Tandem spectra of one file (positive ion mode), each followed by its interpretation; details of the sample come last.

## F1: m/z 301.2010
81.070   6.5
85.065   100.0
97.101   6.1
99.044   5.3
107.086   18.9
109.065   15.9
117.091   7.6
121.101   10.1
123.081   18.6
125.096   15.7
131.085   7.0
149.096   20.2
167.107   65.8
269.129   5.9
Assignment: Candidate ion formulas, none certain: C16H29O5+ (score 0.68, explains 86%). The first would be C16H28O5 as [M+H]+. Under C16H29O5+: fragments: 167.107 C10H15O2+, 149.096 C10H13O+, 131.085 C10H11+, 125.096 C8H13O+, 123.081 C8H11O+, 121.101 C9H13+, 117.091 C6H13O2+, 109.065 C7H9O+, 107.086 C8H11+, 99.044 C5H7O2+, 97.101 C7H13+, 85.065 C5H9O+, 81.070 C6H9+. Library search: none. Observed at 338 s.

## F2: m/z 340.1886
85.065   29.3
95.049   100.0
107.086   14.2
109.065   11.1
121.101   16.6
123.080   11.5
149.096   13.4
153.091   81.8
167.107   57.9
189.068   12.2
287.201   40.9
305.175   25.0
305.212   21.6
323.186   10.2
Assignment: Fragments with one fitting formula: 167.107 C10H15O2+, 153.091 C9H13O2+, 149.096 C10H13O+, 123.080 C8H11O+, 121.101 C9H13+, 109.065 C7H9O+, 107.086 C8H11+, 95.049 C6H7O+, 85.065 C5H9O+. No formula scored well. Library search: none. Observed at 482 s.

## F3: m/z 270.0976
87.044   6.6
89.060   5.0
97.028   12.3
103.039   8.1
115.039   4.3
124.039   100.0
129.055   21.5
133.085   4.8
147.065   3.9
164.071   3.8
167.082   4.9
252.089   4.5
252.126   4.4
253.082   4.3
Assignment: Ion formula probably C12H16NO6+. Confidence 0.82. Observed at 58 s.
Assigned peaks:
87.044: C4H7O2+
89.060: C4H9O2+
97.028: C5H5O2+
103.039: C4H7O3+
115.039: C5H7O3+
124.039: C6H6NO2+
129.055: C6H9O3+
133.085: C6H13O3+

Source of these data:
Source given for the study: environmental samples
Mass spectrometer: Q Exactive
Study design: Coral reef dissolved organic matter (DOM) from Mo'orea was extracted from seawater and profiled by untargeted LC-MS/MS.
Material: seawater DOM (PPL extract)
Method: Q Exactive LC-MS/MS, PPL extract
Setting: coral reef, Mo'orea
Title: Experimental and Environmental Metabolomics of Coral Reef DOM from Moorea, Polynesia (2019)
